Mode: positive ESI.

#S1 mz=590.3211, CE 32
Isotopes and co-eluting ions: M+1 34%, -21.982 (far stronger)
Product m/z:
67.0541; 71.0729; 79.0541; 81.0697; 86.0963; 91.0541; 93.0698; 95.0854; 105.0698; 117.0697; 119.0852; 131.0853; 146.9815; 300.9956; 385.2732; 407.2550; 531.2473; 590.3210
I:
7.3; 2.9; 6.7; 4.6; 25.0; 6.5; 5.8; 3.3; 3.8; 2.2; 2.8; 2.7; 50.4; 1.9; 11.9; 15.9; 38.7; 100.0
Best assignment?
A weak lead: LPC 22:6, C30H50NO7P, [M+Na]+. RT 235 s.
Fragment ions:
- 67.0541 = C5H7+
- 79.0541 = C6H7+
- 81.0697 = C6H9+
- 86.0963 = C5H12N+
- 91.0541 = C7H7+
- 93.0698 = C7H9+
- 95.0854 = C7H11+
- 105.0698 = C8H9+
- 117.0697 = C9H9+
- 119.0852 = C9H11+
- 131.0853 = C10H11+
- 146.9815 = C2H5NaO4P+
- 531.2473 = C27H41NaO7P+ (C3H9N lost)
- 590.3210 = C30H50NNaO7P+ (precursor)

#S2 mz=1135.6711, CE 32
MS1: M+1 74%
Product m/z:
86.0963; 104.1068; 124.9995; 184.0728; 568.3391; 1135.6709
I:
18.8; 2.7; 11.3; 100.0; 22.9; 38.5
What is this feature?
Tentative composition C60H101N2O14P2+. RT 235 s.
Fragment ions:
- 86.0963 = C5H12N+
- 124.9995 = C2H6O4P+
- 184.0728 = C5H15NO4P+
- 1135.6709 = C60H101N2O14P2+ (precursor)

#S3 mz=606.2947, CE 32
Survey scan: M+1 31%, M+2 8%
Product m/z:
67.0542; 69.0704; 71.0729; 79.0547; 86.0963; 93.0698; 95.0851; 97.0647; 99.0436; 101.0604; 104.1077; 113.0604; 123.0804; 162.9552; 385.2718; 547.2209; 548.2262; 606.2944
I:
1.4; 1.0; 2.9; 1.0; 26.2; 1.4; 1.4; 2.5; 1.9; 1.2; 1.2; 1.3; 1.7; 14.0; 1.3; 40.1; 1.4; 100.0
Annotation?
Likely the lipid LPC 22:6 (C30H50NO7P, [M+K]+). This ion alone may not settle the call. RT 236 s.
Fragment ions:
- 86.0963 = C5H12N+
- 97.0647 = C6H9O+
- 99.0436 = C5H7O2+
- 162.9552 = C2H5KO4P+
- 547.2209 = C27H41KO7P+ (C3H9N lost)
- 606.2944 = C30H50KNO7P+ (precursor)

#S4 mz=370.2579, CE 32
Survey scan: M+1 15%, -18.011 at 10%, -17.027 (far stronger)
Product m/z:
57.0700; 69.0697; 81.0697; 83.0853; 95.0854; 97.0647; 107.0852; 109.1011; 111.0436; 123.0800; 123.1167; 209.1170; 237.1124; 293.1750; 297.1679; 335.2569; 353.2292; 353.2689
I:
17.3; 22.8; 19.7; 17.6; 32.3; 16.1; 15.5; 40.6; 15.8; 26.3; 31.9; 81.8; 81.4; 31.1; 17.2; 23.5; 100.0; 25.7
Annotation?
Tentative composition C20H36NO5+. This ion alone may not settle the call. RT 236 s.
Fragment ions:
- 57.0700 = C4H9+
- 69.0697 = C5H9+
- 81.0697 = C6H9+
- 83.0853 = C6H11+
- 95.0854 = C7H11+
- 97.0647 = C6H9O+
- 107.0852 = C8H11+
- 109.1011 = C8H13+
- 111.0436 = C6H7O2+
- 209.1170 = C12H17O3+
- 293.1750 = C17H25O4+ (C3H11NO lost)
- 297.1679 = C16H25O5+ (C4H11N lost)

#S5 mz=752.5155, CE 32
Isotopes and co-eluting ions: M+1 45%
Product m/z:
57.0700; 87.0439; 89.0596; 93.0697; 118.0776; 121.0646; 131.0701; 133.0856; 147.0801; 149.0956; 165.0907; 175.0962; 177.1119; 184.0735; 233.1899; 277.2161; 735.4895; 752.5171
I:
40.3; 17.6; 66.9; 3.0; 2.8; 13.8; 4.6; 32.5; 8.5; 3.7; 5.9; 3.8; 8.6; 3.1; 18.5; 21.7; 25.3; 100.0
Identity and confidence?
[M+NH4]+ of C38H70O13, probably CC(C)(C)CC(C)(C)c1ccc(OCCOCCOCCOCCOCCOCCOCCOCCOCCOCCOCCOCCO)cc1. Likely class: Benzene and substituted derivatives. RT 237 s.
Structure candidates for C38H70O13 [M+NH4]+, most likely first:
- 0.73 CC(C)(C)CC(C)(C)c1ccc(OCCOCCOCCOCCOCCOCCOCCOCCOCCOCCOCCOCCO)cc1
- 0.04 CCCCCCCCc1ccc(OCCOCCOCCOCCOCCOCCOCCOCCOCCOCCOCCOCCO)cc1
- 0.23 other
Fragment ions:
- 57.0700 = C4H9+
- 87.0439 = C4H7O2+
- 89.0596 = C4H9O2+
- 93.0697 = C7H9+
- 121.0646 = C8H9O+
- 131.0701 = C6H11O3+
- 133.0856 = C6H13O3+
- 147.0801 = C10H11O+
- 149.0956 = C10H13O+
- 165.0907 = C10H13O2+
- 175.0962 = C8H15O4+
- 177.1119 = C8H17O4+
- 233.1899 = C16H25O+
- 277.2161 = C18H29O2+
- 735.4895 = C38H71O13+ (NH3 lost)
- 752.5171 = C38H74NO13+ (precursor)

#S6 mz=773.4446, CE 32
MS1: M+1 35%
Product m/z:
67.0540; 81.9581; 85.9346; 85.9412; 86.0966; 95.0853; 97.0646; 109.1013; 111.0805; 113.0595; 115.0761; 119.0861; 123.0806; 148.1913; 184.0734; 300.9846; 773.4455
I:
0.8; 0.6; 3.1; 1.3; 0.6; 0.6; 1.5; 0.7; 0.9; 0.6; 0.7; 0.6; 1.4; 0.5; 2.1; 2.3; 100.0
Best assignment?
Fragments with one fitting formula: 119.0861 C9H11+, 115.0761 C6H11O2+, 111.0805 C7H11O+, 109.1013 C8H13+, 95.0853 C7H11+, 86.0966 C5H12N+, 67.0540 C5H7+. No confident formula. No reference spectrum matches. RT 237 s.

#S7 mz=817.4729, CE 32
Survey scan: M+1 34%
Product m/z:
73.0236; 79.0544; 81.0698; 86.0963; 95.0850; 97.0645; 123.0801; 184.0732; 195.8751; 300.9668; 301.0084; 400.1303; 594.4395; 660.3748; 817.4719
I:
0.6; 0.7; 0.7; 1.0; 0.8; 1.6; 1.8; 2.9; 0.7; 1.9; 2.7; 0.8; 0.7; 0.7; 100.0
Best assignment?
Fragments with one fitting formula: 95.0850 C7H11+, 86.0963 C5H12N+, 81.0698 C6H9+, 79.0544 C6H7+. No confident formula. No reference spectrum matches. RT 238 s.

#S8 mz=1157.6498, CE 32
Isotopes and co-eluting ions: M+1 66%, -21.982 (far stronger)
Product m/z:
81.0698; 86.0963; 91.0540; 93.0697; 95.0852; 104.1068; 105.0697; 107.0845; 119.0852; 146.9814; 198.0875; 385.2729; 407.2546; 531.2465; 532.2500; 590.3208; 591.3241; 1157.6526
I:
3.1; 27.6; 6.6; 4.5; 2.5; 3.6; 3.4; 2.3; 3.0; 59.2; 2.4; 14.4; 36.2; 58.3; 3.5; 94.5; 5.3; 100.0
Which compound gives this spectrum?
Ion formula C60H100N2NaO14P2+; adduct and structure open. RT 238 s.

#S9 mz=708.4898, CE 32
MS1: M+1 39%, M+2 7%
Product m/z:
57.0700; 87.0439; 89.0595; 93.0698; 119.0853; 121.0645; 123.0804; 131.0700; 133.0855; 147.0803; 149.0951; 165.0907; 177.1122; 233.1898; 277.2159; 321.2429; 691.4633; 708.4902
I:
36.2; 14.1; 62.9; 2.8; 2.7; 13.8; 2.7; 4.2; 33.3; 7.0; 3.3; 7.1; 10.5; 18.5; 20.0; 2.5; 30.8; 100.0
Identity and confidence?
[M+NH4]+ of C36H66O12, probably Octoxynol-11, CC(C)(C)CC(C)(C)c1ccc(OCCOCCOCCOCCOCCOCCOCCOCCOCCOCCOCCO)cc1. Likely class: Benzene and substituted derivatives. RT 239 s.
Structure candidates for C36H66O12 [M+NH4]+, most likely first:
- 0.74 Octoxynol-11, CC(C)(C)CC(C)(C)c1ccc(OCCOCCOCCOCCOCCOCCOCCOCCOCCOCCOCCO)cc1
- 0.03 CCCCCCCCc1ccc(OCCOCCOCCOCCOCCOCCOCCOCCOCCOCCOCCO)cc1
- 0.23 other
Fragment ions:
- 57.0700 = C4H9+
- 87.0439 = C4H7O2+
- 89.0595 = C4H9O2+
- 93.0698 = C7H9+
- 119.0853 = C9H11+
- 121.0645 = C8H9O+
- 131.0700 = C6H11O3+
- 133.0855 = C6H13O3+
- 147.0803 = C10H11O+
- 149.0951 = C10H13O+
- 165.0907 = C10H13O2+
- 177.1122 = C8H17O4+
- 233.1898 = C16H25O+
- 277.2159 = C18H29O2+
- 691.4633 = C36H67O12+ (NH3 lost)
- 708.4902 = C36H70NO12+ (precursor)

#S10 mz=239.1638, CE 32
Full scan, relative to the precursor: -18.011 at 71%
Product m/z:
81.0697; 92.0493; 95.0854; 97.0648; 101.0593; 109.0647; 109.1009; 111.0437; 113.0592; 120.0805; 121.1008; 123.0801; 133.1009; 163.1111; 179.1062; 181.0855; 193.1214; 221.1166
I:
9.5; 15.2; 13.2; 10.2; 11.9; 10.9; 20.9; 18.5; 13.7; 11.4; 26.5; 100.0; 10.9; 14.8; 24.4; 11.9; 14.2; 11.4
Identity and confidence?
Precursor loses C2H6O to 193.1214. Formula candidates: C14H23O3+ (87% of fragment height). Under C14H23O3+: fragments: 193.1214 C12H17O2+, 181.0855 C10H13O3+, 179.1062 C11H15O2+, 163.1111 C11H15O+, 133.1009 C10H13+, 113.0592 C6H9O2+, 111.0437 C6H7O2+, 109.1009 C8H13+, 109.0647 C7H9O+, 101.0593 C5H9O2+, 97.0648 C6H9O+, 95.0854 C7H11+, 81.0697 C6H9+. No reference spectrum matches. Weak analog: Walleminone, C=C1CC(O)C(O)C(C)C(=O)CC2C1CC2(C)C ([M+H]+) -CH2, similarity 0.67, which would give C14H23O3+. RT 239 s.

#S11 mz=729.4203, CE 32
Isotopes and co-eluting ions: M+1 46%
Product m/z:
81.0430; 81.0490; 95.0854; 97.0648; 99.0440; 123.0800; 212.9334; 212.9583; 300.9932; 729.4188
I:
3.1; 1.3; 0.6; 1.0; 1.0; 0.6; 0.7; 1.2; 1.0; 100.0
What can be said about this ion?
Ion formula C36H66KO12+; adduct and structure open. Likely class: Benzene and substituted derivatives. This ion alone may not settle the call. RT 240 s.
Fragment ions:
- 95.0854 = C7H11+
- 97.0648 = C6H9O+
- 99.0440 = C5H7O2+
- 300.9932 = C9H10KO9+
- 729.4188 = C36H66KO12+ (precursor)

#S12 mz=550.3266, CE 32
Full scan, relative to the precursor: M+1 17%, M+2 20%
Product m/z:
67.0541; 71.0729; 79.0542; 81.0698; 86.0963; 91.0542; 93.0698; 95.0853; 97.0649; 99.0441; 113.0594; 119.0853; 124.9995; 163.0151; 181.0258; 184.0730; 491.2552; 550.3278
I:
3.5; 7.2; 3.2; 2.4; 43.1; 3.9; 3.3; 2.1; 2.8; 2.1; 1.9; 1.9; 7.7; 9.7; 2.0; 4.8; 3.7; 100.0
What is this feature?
Tentative composition C30H49NO6P+. Likely class: Glycerophospholipids. RT 240 s.
Structure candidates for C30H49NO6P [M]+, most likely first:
- 0.09 CCC=CCC=CCC=CCC=CCC=CCC=CCCC(=O)OCC1COP(=O)(OCC[N+](C)(C)C)O1 (in silico)
- 0.91 other
Fragment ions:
- 67.0541 = C5H7+
- 79.0542 = C6H7+
- 81.0698 = C6H9+
- 86.0963 = C5H12N+
- 91.0542 = C7H7+
- 93.0698 = C7H9+
- 95.0853 = C7H11+
- 97.0649 = C6H9O+
- 99.0441 = C5H7O2+
- 113.0594 = C6H9O2+
- 119.0853 = C9H11+
- 124.9995 = C2H6O4P+
- 163.0151 = C5H8O4P+
- 181.0258 = C5H10O5P+
- 184.0730 = C5H15NO4P+
- 491.2552 = C27H40O6P+ (C3H9N lost)
- 550.3278 = C30H49NO6P+ (precursor)

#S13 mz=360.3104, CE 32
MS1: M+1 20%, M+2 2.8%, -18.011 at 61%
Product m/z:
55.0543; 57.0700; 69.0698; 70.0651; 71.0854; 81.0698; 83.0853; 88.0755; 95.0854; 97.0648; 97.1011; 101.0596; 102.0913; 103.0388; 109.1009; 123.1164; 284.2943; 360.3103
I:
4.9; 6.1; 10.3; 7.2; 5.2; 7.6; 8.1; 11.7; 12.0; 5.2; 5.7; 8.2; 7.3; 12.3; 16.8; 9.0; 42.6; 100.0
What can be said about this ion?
Tentative composition C20H42NO4+. This ion alone may not settle the call. RT 241 s.
Fragment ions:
- 55.0543 = C4H7+
- 57.0700 = C4H9+
- 69.0698 = C5H9+
- 70.0651 = C4H8N+
- 71.0854 = C5H11+
- 81.0698 = C6H9+
- 83.0853 = C6H11+
- 88.0755 = C4H10NO+
- 95.0854 = C7H11+
- 97.0648 = C6H9O+
- 97.1011 = C7H13+
- 101.0596 = C5H9O2+
- 102.0913 = C5H12NO+
- 103.0388 = C4H7O3+
- 109.1009 = C8H13+
- 284.2943 = C18H38NO+ (C2H4O3 lost)
- 360.3103 = C20H42NO4+ (precursor)

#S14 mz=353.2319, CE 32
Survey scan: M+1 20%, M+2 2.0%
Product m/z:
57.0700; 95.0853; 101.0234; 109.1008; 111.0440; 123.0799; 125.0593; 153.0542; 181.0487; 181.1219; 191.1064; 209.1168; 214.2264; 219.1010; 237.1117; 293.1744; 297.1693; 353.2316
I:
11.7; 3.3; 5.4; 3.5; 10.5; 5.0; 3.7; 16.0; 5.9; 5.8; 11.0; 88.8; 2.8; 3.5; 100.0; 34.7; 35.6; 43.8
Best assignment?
Likely formula C20H32O5 ([M+H]+, ion C20H33O5+). RT 242 s.
Fragment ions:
- 57.0700 = C4H9+
- 101.0234 = C4H5O3+
- 111.0440 = C6H7O2+
- 153.0542 = C8H9O3+
- 181.0487 = C9H9O4+
- 181.1219 = C11H17O2+
- 191.1064 = C12H15O2+
- 209.1168 = C12H17O3+
- 237.1117 = C13H17O4+
- 293.1744 = C17H25O4+ (C3H8O lost)
- 297.1693 = C16H25O5+ (C4H8 lost)
- 353.2316 = C20H33O5+ (precursor)

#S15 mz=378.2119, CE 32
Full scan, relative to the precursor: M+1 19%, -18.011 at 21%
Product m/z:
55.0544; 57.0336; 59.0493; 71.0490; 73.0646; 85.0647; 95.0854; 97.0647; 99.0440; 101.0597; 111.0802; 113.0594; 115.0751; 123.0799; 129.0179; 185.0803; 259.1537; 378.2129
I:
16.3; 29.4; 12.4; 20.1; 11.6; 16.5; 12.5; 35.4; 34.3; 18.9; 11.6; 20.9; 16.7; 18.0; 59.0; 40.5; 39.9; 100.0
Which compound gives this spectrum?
Tentative composition C17H32NO8+. RT 242 s.
Fragment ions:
- 55.0544 = C4H7+
- 57.0336 = C3H5O+
- 59.0493 = C3H7O+
- 71.0490 = C4H7O+
- 73.0646 = C4H9O+
- 85.0647 = C5H9O+
- 95.0854 = C7H11+
- 97.0647 = C6H9O+
- 99.0440 = C5H7O2+
- 101.0597 = C5H9O2+
- 111.0802 = C7H11O+
- 113.0594 = C6H9O2+
- 115.0751 = C6H11O2+
- 129.0179 = C5H5O4+
- 185.0803 = C9H13O4+
- 259.1537 = C13H23O5+
- 378.2129 = C17H32NO8+ (precursor)

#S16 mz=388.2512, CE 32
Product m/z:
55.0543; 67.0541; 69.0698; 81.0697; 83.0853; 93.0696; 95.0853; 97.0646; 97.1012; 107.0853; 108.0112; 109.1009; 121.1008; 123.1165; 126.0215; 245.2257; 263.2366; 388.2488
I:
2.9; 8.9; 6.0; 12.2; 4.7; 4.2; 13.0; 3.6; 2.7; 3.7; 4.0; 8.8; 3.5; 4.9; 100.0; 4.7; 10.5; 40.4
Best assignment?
Likely the lipid FA 18:2 amide of taurine (C20H37NO4S, [M+H]+). The spectrum may be mixed. RT 243 s.
Fragment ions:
- 67.0541 = C5H7+
- 69.0698 = C5H9+
- 81.0697 = C6H9+
- 83.0853 = C6H11+
- 93.0696 = C7H9+
- 95.0853 = C7H11+
- 108.0112 = C2H6NO2S+
- 109.1009 = C8H13+
- 126.0215 = C2H8NO3S+
- 245.2257 = C18H29+
- 263.2366 = C18H31O+
- 388.2488 = C20H38NO4S+ (precursor)

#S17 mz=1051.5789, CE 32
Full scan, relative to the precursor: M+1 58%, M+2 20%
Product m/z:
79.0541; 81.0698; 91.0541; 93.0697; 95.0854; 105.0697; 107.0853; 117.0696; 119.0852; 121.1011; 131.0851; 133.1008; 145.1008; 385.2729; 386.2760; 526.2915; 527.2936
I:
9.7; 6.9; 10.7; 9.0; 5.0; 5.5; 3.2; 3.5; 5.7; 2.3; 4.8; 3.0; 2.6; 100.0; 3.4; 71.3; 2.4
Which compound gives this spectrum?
Tentative composition C54H89N2O14P2+. Likely class: Glycerophospholipids. RT 243 s.
Fragment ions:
- 79.0541 = C6H7+
- 81.0698 = C6H9+
- 91.0541 = C7H7+
- 93.0697 = C7H9+
- 95.0854 = C7H11+
- 105.0697 = C8H9+
- 119.0852 = C9H11+
- 131.0851 = C10H11+

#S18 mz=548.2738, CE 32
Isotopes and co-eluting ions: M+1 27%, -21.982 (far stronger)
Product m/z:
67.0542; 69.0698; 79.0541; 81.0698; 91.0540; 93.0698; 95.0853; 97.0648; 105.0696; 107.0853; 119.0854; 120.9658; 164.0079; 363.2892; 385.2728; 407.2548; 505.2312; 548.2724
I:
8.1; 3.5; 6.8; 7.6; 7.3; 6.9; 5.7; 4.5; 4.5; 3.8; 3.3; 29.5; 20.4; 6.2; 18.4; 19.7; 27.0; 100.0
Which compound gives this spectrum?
Ion formula C27H44NNaO7P+; adduct and structure open. Likely class: Glycerophospholipids. RT 243 s.
Fragment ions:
- 67.0542 = C5H7+
- 69.0698 = C5H9+
- 79.0541 = C6H7+
- 81.0698 = C6H9+
- 91.0540 = C7H7+
- 93.0698 = C7H9+
- 95.0853 = C7H11+
- 97.0648 = C6H9O+
- 105.0696 = C8H9+
- 107.0853 = C8H11+
- 119.0854 = C9H11+
- 164.0079 = C2H8NNaO4P+
- 363.2892 = C23H39O3+
- 407.2548 = C25H36NaO3+
- 505.2312 = C25H39NaO7P+ (C2H5N lost)
- 548.2724 = C27H44NNaO7P+ (precursor)

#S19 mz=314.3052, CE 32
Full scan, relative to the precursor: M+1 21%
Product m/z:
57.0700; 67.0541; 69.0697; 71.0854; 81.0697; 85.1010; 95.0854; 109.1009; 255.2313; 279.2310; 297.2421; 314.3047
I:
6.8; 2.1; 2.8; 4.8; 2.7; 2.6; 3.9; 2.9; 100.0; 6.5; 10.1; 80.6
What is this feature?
[M]+ of C19H40NO2; a weak lead is trimethyl(2-tetradecanoyloxyethyl)azanium, CCCCCCCCCCCCCC(=O)OCC[N+](C)(C)C or something close to it. RT 244 s.
Structure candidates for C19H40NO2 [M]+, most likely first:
- 0.53 trimethyl(2-tetradecanoyloxyethyl)azanium, CCCCCCCCCCCCCC(=O)OCC[N+](C)(C)C
- 0.47 other
Fragment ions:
- 57.0700 = C4H9+
- 71.0854 = C5H11+
- 255.2313 = C16H31O2+ (C3H9N lost)
- 314.3047 = C19H40NO2+ (precursor)

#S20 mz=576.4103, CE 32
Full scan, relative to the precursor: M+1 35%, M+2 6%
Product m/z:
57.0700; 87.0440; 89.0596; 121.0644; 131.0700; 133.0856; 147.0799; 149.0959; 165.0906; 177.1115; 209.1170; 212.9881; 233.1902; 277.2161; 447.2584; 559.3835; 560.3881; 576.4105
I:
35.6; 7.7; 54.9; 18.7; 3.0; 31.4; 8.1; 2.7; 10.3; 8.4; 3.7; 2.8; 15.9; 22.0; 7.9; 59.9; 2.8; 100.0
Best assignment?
[M+NH4]+ of C30H54O9; best candidate, uncertain: Anapoe-X-114, CC(C)(C)CC(C)(C)c1ccc(OCCOCCOCCOCCOCCOCCOCCOCCO)cc1. RT 245 s.
Structure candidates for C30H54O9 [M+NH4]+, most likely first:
- 0.53 Anapoe-X-114, CC(C)(C)CC(C)(C)c1ccc(OCCOCCOCCOCCOCCOCCOCCOCCO)cc1
- 0.11 CCCCCCCCc1ccc(OCCOCCOCCOCCOCCOCCOCCOCCO)cc1
- 0.36 other
Fragment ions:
- 57.0700 = C4H9+
- 87.0440 = C4H7O2+
- 89.0596 = C4H9O2+
- 121.0644 = C8H9O+
- 131.0700 = C6H11O3+
- 133.0856 = C6H13O3+
- 147.0799 = C10H11O+
- 149.0959 = C10H13O+
- 165.0906 = C10H13O2+
- 177.1115 = C8H17O4+
- 209.1170 = C12H17O3+
- 233.1902 = C16H25O+
- 277.2161 = C18H29O2+
- 447.2584 = C22H39O9+
- 559.3835 = C30H55O9+ (NH3 lost)
- 576.4105 = C30H58NO9+ (precursor)

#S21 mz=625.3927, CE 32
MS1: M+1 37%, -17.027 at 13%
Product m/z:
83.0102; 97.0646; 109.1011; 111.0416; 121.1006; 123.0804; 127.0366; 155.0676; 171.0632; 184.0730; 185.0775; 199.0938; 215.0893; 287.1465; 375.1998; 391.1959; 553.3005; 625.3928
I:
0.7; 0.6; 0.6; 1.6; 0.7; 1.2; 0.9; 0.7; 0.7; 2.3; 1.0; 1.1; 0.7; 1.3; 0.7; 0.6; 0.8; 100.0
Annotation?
Fragments with one fitting formula: 109.1011 C8H13+. Formula candidates: C32H58NaO10+ (100% of fragment height). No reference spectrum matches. RT 245 s.

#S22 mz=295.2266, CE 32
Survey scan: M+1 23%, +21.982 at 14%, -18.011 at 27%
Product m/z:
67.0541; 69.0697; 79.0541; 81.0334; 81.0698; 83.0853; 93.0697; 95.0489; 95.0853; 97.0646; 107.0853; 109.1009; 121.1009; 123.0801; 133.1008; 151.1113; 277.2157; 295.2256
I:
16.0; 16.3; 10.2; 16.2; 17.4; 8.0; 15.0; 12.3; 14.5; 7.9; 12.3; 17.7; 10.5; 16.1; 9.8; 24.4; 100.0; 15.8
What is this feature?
A weak lead: FA 18:3;O, C18H30O3, [M+H]+. RT 246 s.
Fragment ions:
- 67.0541 = C5H7+
- 69.0697 = C5H9+
- 79.0541 = C6H7+
- 81.0334 = C5H5O+
- 81.0698 = C6H9+
- 83.0853 = C6H11+
- 93.0697 = C7H9+
- 95.0489 = C6H7O+
- 95.0853 = C7H11+
- 97.0646 = C6H9O+
- 107.0853 = C8H11+
- 109.1009 = C8H13+
- 133.1008 = C10H13+
- 151.1113 = C10H15O+
- 277.2157 = C18H29O2+ (H2O lost)
- 295.2256 = C18H31O3+ (precursor)

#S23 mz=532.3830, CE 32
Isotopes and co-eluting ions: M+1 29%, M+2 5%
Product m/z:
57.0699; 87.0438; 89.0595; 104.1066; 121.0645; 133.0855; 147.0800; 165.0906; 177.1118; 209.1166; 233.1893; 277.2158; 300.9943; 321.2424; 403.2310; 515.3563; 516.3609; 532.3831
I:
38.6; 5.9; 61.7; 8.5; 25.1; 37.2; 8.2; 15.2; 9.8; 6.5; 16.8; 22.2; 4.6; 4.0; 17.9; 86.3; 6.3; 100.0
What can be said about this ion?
[M+NH4]+ of C28H50O8, probably CC(C)(C)CC(C)(C)c1ccc(OCCOCCOCCOCCOCCOCCOCCO)cc1. Likely class: Benzene and substituted derivatives. RT 247 s.
Structure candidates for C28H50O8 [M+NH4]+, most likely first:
- 0.75 CC(C)(C)CC(C)(C)c1ccc(OCCOCCOCCOCCOCCOCCOCCO)cc1
- 0.25 other
Fragment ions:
- 57.0699 = C4H9+
- 87.0438 = C4H7O2+
- 121.0645 = C8H9O+
- 147.0800 = C10H11O+
- 165.0906 = C10H13O2+
- 209.1166 = C12H17O3+
- 233.1893 = C16H25O+
- 277.2158 = C18H29O2+
- 403.2310 = C20H35O8+
- 515.3563 = C28H51O8+ (NH3 lost)
- 532.3831 = C28H54NO8+ (precursor)

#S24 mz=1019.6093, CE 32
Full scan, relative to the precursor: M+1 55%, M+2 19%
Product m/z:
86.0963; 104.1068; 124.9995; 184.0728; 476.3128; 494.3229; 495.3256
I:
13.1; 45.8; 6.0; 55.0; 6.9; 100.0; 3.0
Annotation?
Fragments with one fitting formula: 104.1068 C5H14NO+, 86.0963 C5H12N+. Possible markers: 104.1068 (choline). No confident formula. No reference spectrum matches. RT 248 s.

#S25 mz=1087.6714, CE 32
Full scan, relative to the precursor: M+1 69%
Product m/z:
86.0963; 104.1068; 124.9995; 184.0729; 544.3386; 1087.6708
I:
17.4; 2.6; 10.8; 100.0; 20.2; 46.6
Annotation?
Tentative composition C56H101N2O14P2+. RT 248 s.
Fragment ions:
- 86.0963 = C5H12N+
- 124.9995 = C2H6O4P+
- 184.0729 = C5H15NO4P+
- 1087.6708 = C56H101N2O14P2+ (precursor)

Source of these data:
Species: Mus musculus
Instrument: Thermo Q Exactive HF hybrid Orbitrap
This injection: material: liver; medium: standard chow diet
Title: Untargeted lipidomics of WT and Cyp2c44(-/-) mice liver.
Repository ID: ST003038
